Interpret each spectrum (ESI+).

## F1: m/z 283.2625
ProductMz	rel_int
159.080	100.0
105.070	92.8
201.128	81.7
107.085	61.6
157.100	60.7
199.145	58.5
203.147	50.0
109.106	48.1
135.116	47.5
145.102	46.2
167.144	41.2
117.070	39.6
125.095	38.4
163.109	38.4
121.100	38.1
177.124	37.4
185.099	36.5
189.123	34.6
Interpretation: Tentative composition C18H35O2+. Much of the strong signal is not assigned to this ion. Retention time: 2.8 min.

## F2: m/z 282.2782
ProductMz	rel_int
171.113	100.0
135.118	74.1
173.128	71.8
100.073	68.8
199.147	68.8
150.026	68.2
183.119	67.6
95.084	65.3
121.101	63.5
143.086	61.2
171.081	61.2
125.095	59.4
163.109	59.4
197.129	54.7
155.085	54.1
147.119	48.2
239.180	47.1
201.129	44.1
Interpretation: Tentative composition C18H36NO+. A better scan would help confirm this. Much of the strong signal is not assigned to this ion. Retention time: 6.9 min.

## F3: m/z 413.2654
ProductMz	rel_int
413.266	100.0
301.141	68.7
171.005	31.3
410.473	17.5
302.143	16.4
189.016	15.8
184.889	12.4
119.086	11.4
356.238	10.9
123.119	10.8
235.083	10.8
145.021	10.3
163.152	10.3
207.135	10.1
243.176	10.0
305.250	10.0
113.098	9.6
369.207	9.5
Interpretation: Composition C24H38NaO4+; not identified further. Retention time: 7.0 min.

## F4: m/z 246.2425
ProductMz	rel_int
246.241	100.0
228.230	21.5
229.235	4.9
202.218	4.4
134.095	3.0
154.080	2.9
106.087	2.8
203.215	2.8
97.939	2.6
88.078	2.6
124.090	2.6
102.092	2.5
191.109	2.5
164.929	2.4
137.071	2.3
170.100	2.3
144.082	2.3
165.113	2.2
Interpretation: Tentative composition C14H32NO2+. Retention time: 1.8 min.

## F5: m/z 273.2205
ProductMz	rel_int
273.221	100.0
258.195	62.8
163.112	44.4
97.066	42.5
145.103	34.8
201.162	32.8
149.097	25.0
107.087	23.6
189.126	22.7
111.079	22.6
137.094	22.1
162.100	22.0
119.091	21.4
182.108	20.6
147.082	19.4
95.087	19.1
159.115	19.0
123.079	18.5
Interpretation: Tentative composition C19H29O+. (p = 0.66). Retention time: 11.0 min.
Annotated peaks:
  m/z 273.221 C19H29O+ precursor
  m/z 201.162 C15H21+ loss of C4H8O
  m/z 189.126 C13H17O+ loss of C6H12
  m/z 163.112 C11H15O+ loss of C8H14
  m/z 159.115 C12H15+ loss of C7H14O
  m/z 149.097 C10H13O+ loss of C9H16
  m/z 147.082 C10H11O+ loss of C9H18
  m/z 145.103 C11H13+ loss of C8H16O
  m/z 123.079 C8H11O+ loss of C11H18
  m/z 111.079 C7H11O+ loss of C12H18
  m/z 107.087 C8H11+ loss of C11H18O
  m/z 97.066 C6H9O+ loss of C13H20
  m/z 95.087 C7H11+ loss of C12H18O
Possible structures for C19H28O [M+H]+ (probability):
  5a-Androst-3-en-17-one, CC12CCC3C(CCC4C=CCCC43C)C1CCC2=O, p=23%
  none of these, p=77%

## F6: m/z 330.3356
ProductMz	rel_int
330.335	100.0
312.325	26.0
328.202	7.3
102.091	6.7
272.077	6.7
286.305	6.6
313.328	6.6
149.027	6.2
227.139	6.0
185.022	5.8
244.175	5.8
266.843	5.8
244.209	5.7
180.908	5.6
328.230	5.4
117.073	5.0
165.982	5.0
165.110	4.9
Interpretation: Tentative composition C20H44NO2+. Retention time: 2.3 min.

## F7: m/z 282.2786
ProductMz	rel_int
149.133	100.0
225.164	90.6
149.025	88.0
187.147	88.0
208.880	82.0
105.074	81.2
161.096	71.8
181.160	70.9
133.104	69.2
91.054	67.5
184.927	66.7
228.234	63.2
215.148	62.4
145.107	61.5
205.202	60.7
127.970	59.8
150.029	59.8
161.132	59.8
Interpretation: Tentative composition C18H36NO+. Much of the strong signal is not assigned to this ion. Retention time: 3.0 min.

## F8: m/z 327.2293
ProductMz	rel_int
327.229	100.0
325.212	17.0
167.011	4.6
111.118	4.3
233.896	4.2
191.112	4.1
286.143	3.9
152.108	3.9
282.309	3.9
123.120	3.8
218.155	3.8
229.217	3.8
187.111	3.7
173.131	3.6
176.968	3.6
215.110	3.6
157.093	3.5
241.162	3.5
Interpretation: Tentative composition C20H32NaO2+. This ion alone may not settle the call. Retention time: 6.6 min.

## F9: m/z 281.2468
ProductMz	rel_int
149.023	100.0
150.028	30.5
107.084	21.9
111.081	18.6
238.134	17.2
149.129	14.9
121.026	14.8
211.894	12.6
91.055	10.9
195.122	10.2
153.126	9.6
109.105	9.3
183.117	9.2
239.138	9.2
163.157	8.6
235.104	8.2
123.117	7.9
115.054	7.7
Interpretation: Tentative composition C18H33O2+. Much of the strong signal is not assigned to this ion. Retention time: 6.6 min.

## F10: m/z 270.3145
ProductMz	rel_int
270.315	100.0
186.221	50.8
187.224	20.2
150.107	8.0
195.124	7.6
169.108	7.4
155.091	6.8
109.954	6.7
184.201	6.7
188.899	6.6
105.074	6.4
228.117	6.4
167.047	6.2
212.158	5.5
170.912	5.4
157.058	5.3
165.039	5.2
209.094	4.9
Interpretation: Tentative composition C18H40N+. Retention time: 2.2 min.

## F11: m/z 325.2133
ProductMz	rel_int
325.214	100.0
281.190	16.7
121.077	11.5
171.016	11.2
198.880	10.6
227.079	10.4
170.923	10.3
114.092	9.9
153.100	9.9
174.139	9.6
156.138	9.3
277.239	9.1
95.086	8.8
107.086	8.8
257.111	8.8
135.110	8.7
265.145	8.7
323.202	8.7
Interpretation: Composition C20H30NaO2+; not identified further. This ion alone may not settle the call. Retention time: 2.5 min.

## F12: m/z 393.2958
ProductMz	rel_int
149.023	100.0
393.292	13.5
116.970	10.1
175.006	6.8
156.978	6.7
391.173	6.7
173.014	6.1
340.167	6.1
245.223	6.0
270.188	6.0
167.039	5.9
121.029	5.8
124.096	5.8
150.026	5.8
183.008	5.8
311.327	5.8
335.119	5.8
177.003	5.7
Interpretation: Tentative composition C22H42NaO4+. A better scan would help confirm this. Retention time: 7.0 min.

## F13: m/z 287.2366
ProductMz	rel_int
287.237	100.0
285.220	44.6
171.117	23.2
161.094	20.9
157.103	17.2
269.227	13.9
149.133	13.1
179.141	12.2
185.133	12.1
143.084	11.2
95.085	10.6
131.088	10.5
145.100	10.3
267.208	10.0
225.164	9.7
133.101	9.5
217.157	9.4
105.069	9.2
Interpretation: Composition C20H31O+; not identified further. (p = 1.00). Retention time: 10.9 min.
Annotated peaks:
  m/z 287.237 C20H31O+ precursor
  m/z 269.227 C20H29+ loss of H2O
  m/z 225.164 C17H21+ loss of C3H10O
  m/z 217.157 C15H21O+ loss of C5H10
  m/z 185.133 C14H17+ loss of C6H14O
  m/z 171.117 C13H15+ loss of C7H16O
  m/z 157.103 C12H13+ loss of C8H18O
  m/z 149.133 C11H17+ loss of C9H14O
  m/z 145.100 C11H13+ loss of C9H18O
  m/z 143.084 C11H11+ loss of C9H20O
  m/z 133.101 C10H13+ loss of C10H18O
  m/z 105.069 C8H9+ loss of C12H22O
  m/z 95.085 C7H11+ loss of C13H20O

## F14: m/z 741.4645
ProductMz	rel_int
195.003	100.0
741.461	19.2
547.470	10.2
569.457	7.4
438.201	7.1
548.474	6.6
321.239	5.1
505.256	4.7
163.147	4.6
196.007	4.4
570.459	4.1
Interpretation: Tentative composition C38H71NaO10P+. Retention time: 10.6 min.
Annotated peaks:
  m/z 741.461 C38H71NaO10P+ precursor
  m/z 321.239 C18H34NaO3+
  m/z 195.003 C3H9NaO6P+

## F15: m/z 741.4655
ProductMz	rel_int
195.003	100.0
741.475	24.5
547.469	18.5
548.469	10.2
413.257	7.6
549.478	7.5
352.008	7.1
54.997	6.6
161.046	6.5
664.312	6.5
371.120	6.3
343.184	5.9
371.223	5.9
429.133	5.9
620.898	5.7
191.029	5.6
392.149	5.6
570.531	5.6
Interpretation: Tentative composition C38H71NaO10P+. Retention time: 2.4 min.
Annotated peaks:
  m/z 741.475 C38H71NaO10P+ precursor
  m/z 429.133 C17H27NaO9P+
  m/z 413.257 C22H37O7+
  m/z 195.003 C3H9NaO6P+
  m/z 161.046 C6H9O5+

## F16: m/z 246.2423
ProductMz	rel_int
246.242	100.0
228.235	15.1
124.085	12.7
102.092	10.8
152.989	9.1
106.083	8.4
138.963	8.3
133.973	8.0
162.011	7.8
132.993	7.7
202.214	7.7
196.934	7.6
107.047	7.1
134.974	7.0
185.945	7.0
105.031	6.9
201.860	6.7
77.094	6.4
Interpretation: Tentative composition C14H32NO2+. Retention time: 9.8 min.

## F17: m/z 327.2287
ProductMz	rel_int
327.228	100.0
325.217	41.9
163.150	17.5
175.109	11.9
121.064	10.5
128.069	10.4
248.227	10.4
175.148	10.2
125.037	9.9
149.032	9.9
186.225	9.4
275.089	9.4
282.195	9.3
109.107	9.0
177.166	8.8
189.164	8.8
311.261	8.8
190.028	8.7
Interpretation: By mass alone: 163.150 C12H19+. Retention time: 10.5 min.

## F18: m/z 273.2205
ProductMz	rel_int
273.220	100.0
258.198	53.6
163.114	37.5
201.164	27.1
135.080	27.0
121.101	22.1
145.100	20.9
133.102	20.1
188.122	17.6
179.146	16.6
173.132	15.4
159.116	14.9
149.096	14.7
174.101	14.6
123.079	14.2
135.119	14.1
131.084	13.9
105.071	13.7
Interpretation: Ion C19H29O+, likely [M+H]+ of C19H28O; structure open. (p = 0.85). Retention time: 3.0 min.
Annotated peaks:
  m/z 273.220 C19H29O+ precursor
  m/z 201.164 C15H21+ loss of C4H8O
  m/z 173.132 C13H17+ loss of C6H12O
  m/z 163.114 C11H15O+ loss of C8H14
  m/z 159.116 C12H15+ loss of C7H14O
  m/z 149.096 C10H13O+ loss of C9H16
  m/z 145.100 C11H13+ loss of C8H16O
  m/z 135.080 C9H11O+ loss of C10H18
  m/z 133.102 C10H13+ loss of C9H16O
  m/z 131.084 C10H11+ loss of C9H18O
  m/z 123.079 C8H11O+ loss of C11H18
  m/z 121.101 C9H13+ loss of C10H16O
  m/z 105.071 C8H9+ loss of C11H20O

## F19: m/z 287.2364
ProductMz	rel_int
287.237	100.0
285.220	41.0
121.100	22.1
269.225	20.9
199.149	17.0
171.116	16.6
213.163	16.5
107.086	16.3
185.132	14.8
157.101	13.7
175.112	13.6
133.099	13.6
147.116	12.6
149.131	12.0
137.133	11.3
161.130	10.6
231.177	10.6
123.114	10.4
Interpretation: Composition C20H31O+; not identified further. (p = 1.00). Retention time: 2.9 min.
Annotated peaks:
  m/z 287.237 C20H31O+ precursor
  m/z 269.225 C20H29+ loss of H2O
  m/z 231.177 C16H23O+ loss of C4H8
  m/z 213.163 C16H21+ loss of C4H10O
  m/z 199.149 C15H19+ loss of C5H12O
  m/z 185.132 C14H17+ loss of C6H14O
  m/z 175.112 C12H15O+ loss of C8H16
  m/z 171.116 C13H15+ loss of C7H16O
  m/z 157.101 C12H13+ loss of C8H18O
  m/z 147.116 C11H15+ loss of C9H16O
  m/z 137.133 C10H17+ loss of C10H14O
  m/z 121.100 C9H13+ loss of C11H18O
  m/z 107.086 C8H11+ loss of C12H20O

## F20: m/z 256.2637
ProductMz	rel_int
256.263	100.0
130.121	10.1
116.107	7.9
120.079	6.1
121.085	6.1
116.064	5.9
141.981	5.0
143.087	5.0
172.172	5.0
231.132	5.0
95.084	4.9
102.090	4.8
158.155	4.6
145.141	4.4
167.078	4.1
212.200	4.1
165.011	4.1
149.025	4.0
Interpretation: Tentative composition C16H34NO+. Retention time: 2.9 min.

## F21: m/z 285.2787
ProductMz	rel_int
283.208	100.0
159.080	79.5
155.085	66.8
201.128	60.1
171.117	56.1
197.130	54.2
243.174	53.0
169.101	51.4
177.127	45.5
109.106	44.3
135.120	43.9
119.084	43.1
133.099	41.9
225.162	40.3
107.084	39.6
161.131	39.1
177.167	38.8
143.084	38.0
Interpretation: Tentative composition C18H37O2+. A better scan would help confirm this. Much of the strong signal is not assigned to this ion. Retention time: 6.8 min.

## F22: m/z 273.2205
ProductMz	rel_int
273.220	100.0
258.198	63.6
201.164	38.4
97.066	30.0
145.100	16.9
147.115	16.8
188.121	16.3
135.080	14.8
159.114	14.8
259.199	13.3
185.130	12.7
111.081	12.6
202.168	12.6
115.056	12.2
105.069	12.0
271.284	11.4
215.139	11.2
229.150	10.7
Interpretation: Tentative composition C19H29O+. (p = 0.85). Retention time: 7.0 min.
Annotated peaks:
  m/z 273.220 C19H29O+ precursor
  m/z 201.164 C15H21+ loss of C4H8O
  m/z 147.115 C11H15+ loss of C8H14O
  m/z 145.100 C11H13+ loss of C8H16O
  m/z 135.080 C9H11O+ loss of C10H18
  m/z 115.056 C9H7+ loss of C10H22O
  m/z 111.081 C7H11O+ loss of C12H18
  m/z 105.069 C8H9+ loss of C11H20O
  m/z 97.066 C6H9O+ loss of C13H20

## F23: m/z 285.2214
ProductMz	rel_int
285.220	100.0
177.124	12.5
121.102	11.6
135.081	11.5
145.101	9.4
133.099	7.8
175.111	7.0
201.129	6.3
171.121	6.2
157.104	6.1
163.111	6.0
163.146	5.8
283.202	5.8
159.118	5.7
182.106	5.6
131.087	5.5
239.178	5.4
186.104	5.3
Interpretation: Tentative composition C20H29O+. (p = 0.85). Retention time: 2.9 min.
Annotated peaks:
  m/z 285.220 C20H29O+ precursor
  m/z 239.178 C18H23+ loss of C2H6O
  m/z 201.129 C14H17O+ loss of C6H12
  m/z 175.111 C12H15O+ loss of C8H14
  m/z 163.111 C11H15O+ loss of C9H14
  m/z 159.118 C12H15+ loss of C8H14O
  m/z 145.101 C11H13+ loss of C9H16O
  m/z 135.081 C9H11O+ loss of C11H18
  m/z 131.087 C10H11+ loss of C10H18O
  m/z 121.102 C9H13+ loss of C11H16O

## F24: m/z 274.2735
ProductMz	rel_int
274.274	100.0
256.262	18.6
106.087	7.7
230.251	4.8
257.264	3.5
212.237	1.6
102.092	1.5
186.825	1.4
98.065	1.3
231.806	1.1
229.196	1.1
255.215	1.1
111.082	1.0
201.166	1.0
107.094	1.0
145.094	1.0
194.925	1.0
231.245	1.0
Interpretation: Ion C16H36NO2+, likely [M+H]+ of C16H35NO2; structure open. (p = 0.86). Retention time: 10.0 min.
Annotated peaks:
  m/z 274.274 C16H36NO2+ precursor
  m/z 256.262 C16H34NO+ loss of H2O
  m/z 230.251 C14H32NO+ loss of C2H4O
  m/z 212.237 C14H30N+ loss of C2H6O2
  m/z 111.082 C7H11O+ loss of C9H25NO
  m/z 106.087 C4H12NO2+ loss of C12H24
  m/z 102.092 C5H12NO+ loss of C11H24O
Possible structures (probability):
  Palmitic acid, CCCCCCCCCCCCCCCC(=O)O as [M+NH4]+, p=9%
  Lauryldiethanolamine, CCCCCCCCCCCCN(CCO)CCO as [M+H]+, p=5%
  none of these, p=86%

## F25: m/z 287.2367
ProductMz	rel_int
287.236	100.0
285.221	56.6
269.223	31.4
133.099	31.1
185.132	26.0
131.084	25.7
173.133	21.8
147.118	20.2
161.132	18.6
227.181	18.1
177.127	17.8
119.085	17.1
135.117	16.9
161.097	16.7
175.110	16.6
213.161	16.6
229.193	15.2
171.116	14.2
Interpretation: Composition C20H31O+; not identified further. (p = 0.99). Retention time: 6.9 min.
Annotated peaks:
  m/z 287.236 C20H31O+ precursor
  m/z 229.193 C17H25+ loss of C3H6O
  m/z 227.181 C17H23+ loss of C3H8O
  m/z 213.161 C16H21+ loss of C4H10O
  m/z 185.132 C14H17+ loss of C6H14O
  m/z 177.127 C12H17O+ loss of C8H14
  m/z 175.110 C12H15O+ loss of C8H16
  m/z 173.133 C13H17+ loss of C7H14O
  m/z 171.116 C13H15+ loss of C7H16O
  m/z 161.132 C12H17+ loss of C8H14O
  m/z 161.097 C11H13O+ loss of C9H18
  m/z 147.118 C11H15+ loss of C9H16O
  m/z 135.117 C10H15+ loss of C10H16O
  m/z 133.099 C10H13+ loss of C10H18O
  m/z 131.084 C10H11+ loss of C10H20O
  m/z 119.085 C9H11+ loss of C11H20O

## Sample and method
Mass spectrometer: maXis
Run type: blank
Data set: Cave Bacteria Metabolic Profiling
Keywords: Cave Bacteria
